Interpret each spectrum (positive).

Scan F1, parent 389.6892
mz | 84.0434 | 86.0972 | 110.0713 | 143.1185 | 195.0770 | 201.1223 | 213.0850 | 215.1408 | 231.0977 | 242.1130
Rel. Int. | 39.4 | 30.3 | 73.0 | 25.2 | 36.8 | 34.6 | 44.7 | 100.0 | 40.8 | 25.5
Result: By mass alone: 84.0434 C4H6NO+. Commonly read as 84.0434 (glutamate or glutamine fragment), though other structures fit. tR 167 s.

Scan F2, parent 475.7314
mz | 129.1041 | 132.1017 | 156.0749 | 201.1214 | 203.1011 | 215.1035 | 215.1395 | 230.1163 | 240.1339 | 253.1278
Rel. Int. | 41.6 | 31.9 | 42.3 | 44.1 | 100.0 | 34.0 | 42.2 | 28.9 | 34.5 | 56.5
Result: By mass alone: 132.1017 C6H14NO2+. tR 167 s.

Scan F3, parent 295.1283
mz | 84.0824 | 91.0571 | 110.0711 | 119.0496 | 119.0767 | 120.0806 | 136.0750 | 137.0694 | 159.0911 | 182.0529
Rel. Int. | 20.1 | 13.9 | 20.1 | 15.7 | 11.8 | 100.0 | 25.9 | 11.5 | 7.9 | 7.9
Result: Likely formula C14H18N2O5 ([M+H]+, ion C14H19N2O5+). tR 169 s.
Peaks: 159.0911 = C10H11N2+; 136.0750 = C8H10NO+; 120.0806 = C8H10N+; 119.0496 = C8H7O+

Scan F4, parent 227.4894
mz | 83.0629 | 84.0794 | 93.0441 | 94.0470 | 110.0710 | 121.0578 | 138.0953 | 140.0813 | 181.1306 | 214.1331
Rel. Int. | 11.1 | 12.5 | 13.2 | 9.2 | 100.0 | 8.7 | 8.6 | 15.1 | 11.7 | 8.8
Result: Unknown. tR 169 s.

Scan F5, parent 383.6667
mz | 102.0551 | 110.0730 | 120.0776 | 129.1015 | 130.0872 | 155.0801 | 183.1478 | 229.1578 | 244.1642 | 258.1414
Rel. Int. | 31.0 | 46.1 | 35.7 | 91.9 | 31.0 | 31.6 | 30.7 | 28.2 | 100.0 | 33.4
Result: By mass alone: 102.0551 C4H8NO2+. tR 171 s.

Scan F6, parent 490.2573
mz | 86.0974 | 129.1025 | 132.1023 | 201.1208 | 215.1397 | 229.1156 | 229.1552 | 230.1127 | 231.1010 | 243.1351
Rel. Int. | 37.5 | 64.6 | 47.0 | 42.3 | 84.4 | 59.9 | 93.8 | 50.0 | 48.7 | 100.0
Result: By mass alone: 132.1023 C6H14NO2+, 129.1025 C6H13N2O+. tR 172 s.

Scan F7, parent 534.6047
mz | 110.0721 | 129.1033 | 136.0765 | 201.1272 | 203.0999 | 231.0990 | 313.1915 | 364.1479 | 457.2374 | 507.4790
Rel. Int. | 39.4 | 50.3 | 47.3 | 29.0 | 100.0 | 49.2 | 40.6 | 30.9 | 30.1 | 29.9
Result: Unassigned. tR 174 s.

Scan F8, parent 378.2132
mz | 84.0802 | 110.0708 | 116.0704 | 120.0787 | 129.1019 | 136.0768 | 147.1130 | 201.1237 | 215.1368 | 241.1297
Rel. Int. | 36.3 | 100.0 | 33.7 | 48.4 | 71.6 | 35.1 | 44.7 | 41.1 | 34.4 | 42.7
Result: By mass alone: 129.1019 C6H13N2O+, 116.0704 C5H10NO2+, 110.0708 C5H8N3+, 84.0802 C5H10N+. Commonly read as 110.0708 (histidine immonium), 84.0802 (lysine or pipecolate immonium), though other structures fit. tR 176 s.

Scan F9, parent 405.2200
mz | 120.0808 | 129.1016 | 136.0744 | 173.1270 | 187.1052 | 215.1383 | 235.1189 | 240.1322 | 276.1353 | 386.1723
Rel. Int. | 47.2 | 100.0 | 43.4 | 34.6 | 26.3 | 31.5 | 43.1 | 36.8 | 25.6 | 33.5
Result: By mass alone: 120.0808 C8H10N+. Commonly read as 120.0808 (phenylalanine immonium), though other structures fit. tR 177 s.

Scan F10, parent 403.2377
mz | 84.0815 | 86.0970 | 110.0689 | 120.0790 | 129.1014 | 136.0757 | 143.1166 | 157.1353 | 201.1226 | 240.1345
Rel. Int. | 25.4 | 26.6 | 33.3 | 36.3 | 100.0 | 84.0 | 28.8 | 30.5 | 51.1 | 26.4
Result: By mass alone: 136.0757 C8H10NO+. Commonly read as 136.0757 (tyrosine immonium), though other structures fit. tR 184 s.

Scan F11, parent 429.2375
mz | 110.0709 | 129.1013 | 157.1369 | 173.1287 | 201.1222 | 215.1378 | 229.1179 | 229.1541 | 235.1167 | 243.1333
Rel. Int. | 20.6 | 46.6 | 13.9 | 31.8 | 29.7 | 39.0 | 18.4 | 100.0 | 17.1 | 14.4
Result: By mass alone: 110.0709 C5H8N3+. Commonly read as 110.0709 (histidine immonium), though other structures fit. tR 192 s.

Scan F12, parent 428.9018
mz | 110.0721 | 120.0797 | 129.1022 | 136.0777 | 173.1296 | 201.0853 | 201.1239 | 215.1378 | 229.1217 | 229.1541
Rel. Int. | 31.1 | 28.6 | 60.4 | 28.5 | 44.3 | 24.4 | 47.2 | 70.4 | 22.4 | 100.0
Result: By mass alone: 129.1022 C6H13N2O+, 120.0797 C8H10N+. Commonly read as 120.0797 (phenylalanine immonium), though other structures fit. tR 193 s.

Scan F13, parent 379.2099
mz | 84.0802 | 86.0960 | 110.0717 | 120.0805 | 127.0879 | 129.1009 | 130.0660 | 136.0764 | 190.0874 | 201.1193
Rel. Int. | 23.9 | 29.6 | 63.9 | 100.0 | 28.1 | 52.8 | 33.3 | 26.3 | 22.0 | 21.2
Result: By mass alone: 120.0805 C8H10N+, 86.0960 C5H12N+, 84.0802 C5H10N+. Commonly read as 120.0805 (phenylalanine immonium), 86.0960 (leucine or isoleucine immonium), 84.0802 (lysine or pipecolate immonium), though other structures fit. tR 199 s.

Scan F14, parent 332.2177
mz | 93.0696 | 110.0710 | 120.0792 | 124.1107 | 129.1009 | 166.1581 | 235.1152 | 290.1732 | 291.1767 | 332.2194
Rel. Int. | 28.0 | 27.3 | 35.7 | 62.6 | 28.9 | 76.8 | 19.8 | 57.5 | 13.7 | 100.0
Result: By mass alone: 166.1581 C11H20N+, 110.0710 C5H8N3+, 93.0696 C7H9+. Commonly read as 110.0710 (histidine immonium), though other structures fit. tR 208 s.

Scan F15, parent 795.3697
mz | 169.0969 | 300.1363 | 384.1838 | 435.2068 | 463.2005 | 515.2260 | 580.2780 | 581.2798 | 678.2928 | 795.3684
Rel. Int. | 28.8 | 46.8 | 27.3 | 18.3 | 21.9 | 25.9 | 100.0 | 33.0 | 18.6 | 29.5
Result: Tentative composition C35H55N8O11S+. tR 218 s.

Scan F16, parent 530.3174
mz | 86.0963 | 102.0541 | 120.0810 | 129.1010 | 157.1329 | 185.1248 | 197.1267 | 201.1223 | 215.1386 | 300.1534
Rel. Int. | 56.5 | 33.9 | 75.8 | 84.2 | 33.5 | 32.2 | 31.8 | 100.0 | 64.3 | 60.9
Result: By mass alone: 120.0810 C8H10N+, 102.0541 C4H8NO2+, 86.0963 C5H12N+. Commonly read as 120.0810 (phenylalanine immonium), 86.0963 (leucine or isoleucine immonium), though other structures fit. tR 220 s.

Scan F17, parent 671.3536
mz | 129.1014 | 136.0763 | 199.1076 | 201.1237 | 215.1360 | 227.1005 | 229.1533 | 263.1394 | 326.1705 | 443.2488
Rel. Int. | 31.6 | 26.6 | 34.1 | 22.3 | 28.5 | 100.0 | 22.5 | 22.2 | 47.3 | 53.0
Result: Not annotated. tR 223 s.

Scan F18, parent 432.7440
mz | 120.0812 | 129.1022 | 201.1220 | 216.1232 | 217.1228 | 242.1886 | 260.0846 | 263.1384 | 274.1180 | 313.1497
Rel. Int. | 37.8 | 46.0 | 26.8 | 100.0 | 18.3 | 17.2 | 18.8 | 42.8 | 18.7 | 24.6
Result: By mass alone: 129.1022 C6H13N2O+, 120.0812 C8H10N+. Commonly read as 120.0812 (phenylalanine immonium), though other structures fit. tR 230 s.

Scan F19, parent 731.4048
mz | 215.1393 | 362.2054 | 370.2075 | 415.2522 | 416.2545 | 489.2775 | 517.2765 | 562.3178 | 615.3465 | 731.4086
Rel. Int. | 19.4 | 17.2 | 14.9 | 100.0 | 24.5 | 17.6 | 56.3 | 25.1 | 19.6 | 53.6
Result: Tentative composition C35H55N8O9+. A better scan would help confirm this. tR 250 s.
Peaks: 731.4086 = C35H55N8O9+ precursor; 562.3178 = C23H44N7O9+; 362.2054 = C19H28N3O4+; 215.1393 = C10H19N2O3+

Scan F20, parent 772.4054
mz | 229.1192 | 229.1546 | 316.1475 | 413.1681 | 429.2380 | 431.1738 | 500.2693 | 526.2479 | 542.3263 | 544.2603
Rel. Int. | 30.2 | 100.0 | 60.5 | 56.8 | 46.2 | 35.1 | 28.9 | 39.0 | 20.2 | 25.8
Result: No annotation. tR 250 s.

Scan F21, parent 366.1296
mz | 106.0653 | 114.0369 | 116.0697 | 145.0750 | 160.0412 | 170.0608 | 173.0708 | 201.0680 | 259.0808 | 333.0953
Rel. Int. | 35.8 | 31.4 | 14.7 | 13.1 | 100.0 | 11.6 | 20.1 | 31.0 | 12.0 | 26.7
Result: By mass alone: 145.0750 C9H9N2+, 116.0697 C5H10NO2+, 106.0653 C7H8N+. tR 272 s.

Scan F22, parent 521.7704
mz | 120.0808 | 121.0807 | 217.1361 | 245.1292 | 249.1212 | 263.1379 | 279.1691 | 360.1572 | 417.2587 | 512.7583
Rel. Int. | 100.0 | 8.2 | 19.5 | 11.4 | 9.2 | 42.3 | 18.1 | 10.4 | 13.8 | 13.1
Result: By mass alone: 120.0808 C8H10N+. Commonly read as 120.0808 (phenylalanine immonium), though other structures fit. tR 273 s.

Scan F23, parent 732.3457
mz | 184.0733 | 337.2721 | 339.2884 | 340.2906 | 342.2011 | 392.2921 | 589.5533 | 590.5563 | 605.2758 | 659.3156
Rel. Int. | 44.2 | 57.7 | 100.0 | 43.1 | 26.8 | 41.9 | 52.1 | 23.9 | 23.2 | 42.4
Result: Not annotated. tR 353 s.

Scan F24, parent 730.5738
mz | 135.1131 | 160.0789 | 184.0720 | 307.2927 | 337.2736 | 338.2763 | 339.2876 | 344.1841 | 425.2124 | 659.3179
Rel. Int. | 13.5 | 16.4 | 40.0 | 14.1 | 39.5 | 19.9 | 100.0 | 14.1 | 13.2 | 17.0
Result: Likely formula C41H80NO7P ([M+H]+, ion C41H81NO7P+). tR 355 s.
Peaks: 339.2876 = C21H39O3+; 337.2736 = C21H37O3+; 184.0720 = C5H15NO4P+

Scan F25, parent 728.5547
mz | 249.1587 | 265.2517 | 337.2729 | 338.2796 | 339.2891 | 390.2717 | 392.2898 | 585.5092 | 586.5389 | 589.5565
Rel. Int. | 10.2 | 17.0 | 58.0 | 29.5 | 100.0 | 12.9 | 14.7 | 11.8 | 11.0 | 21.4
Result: Likely formula C41H78NO7P ([M+H]+, ion C41H79NO7P+). tR 357 s.
Peaks: 589.5565 = C39H73O3+; 392.2898 = C20H43NO4P+; 339.2891 = C21H39O3+; 338.2796 = C17H41NO3P+; 337.2729 = C21H37O3+; 265.2517 = C18H33O+

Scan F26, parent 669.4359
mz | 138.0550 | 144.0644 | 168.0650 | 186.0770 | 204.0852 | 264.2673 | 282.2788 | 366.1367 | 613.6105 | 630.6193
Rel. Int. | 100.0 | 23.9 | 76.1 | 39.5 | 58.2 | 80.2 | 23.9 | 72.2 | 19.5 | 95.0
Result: By mass alone: 144.0644 C6H10NO3+, 138.0550 C7H8NO2+. tR 403 s.

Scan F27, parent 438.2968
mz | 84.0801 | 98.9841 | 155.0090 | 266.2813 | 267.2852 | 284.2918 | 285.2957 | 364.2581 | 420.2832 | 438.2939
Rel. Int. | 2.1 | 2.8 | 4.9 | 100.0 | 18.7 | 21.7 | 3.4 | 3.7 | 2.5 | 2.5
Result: Tentative composition C21H45NO6P+. This ion alone may not settle the call. tR 418 s.

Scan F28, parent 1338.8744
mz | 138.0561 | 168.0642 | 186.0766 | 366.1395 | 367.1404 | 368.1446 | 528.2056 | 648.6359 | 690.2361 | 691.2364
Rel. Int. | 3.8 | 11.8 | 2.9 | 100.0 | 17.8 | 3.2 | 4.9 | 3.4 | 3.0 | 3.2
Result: Tentative composition C68H125N2O23+. The selected precursor is its M+1 isotope peak. tR 519 s.

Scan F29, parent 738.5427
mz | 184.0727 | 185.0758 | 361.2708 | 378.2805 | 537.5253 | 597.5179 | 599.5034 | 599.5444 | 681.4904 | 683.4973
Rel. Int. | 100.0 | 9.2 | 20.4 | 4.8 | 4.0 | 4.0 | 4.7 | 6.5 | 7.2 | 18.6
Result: Likely formula C42H76NO7P ([M+H]+, ion C42H77NO7P+). tR 523 s.
Peaks: 683.4973 = C39H72O7P+ (C3H5N lost); 599.5034 = C39H67O4+; 184.0727 = C5H15NO4P+

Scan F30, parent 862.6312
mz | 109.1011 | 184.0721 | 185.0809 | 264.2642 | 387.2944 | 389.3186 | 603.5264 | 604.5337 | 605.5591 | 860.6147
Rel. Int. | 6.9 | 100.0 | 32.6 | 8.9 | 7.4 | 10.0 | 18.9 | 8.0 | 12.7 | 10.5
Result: Likely the lipid PC 42:6 (C50H88NO8P, [M+H]+). tR 550 s.
Peaks: 605.5591 = C36H78O4P+; 185.0809 = C9H13O4+; 184.0721 = C5H15NO4P+; 109.1011 = C8H13+

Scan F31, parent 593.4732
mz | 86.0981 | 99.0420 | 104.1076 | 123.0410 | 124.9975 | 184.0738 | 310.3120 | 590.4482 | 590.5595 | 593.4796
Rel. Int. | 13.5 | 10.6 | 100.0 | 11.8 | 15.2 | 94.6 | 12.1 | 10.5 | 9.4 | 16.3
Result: Tentatively the lipid LPC O-24:1 (C32H66NO6P, [M+H]+). The selected precursor is its M+1 isotope peak. tR 631 s.

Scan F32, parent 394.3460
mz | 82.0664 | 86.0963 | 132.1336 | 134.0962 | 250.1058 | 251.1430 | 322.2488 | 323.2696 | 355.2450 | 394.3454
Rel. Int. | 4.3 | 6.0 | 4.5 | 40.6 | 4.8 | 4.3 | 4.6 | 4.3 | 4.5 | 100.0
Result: Likely DODPA, CC(C)(C)CC(C)(C)c1ccc(Nc2ccc(C(C)(C)CC(C)(C)C)cc2)cc1 (C28H43N, [M+H]+). Likely class: Benzene and substituted derivatives. tR 636 s.
Peaks: 394.3454 = C28H44N+ precursor; 134.0962 = C9H12N+; 86.0963 = C5H12N+
Chance of each structure for C28H43N [M+H]+: DODPA, CC(C)(C)CC(C)(C)c1ccc(Nc2ccc(C(C)(C)CC(C)(C)C)cc2)cc1 0.77; other 0.23

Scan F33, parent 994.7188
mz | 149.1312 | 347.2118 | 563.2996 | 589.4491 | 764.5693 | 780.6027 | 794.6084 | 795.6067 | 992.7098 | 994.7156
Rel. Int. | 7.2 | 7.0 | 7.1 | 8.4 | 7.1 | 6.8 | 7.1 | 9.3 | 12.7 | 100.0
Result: Tentative composition C54H101NNaO13+. This ion alone may not settle the call. tR 660 s.
Peaks: 563.2996 = C25H48NaO12+; 149.1312 = C11H17+

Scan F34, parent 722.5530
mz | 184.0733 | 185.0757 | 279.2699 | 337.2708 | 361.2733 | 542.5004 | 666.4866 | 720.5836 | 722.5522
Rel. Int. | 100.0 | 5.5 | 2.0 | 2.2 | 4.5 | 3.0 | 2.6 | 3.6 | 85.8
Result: Candidate ion formulas, none certain: C40H77NNaO8+ (78% of fragment height). tR 680 s.

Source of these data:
Species: Homo sapiens
Mass spectrometer: maXis
Run details: method: Bruker maXis Impact II, C18 reversed-phase LC-MS/MS; clinical group: cystic fibrosis; extract: ethyl acetate and methanol; material: sputum
Dataset: Longitudinal CF Sputum Samples
MassIVE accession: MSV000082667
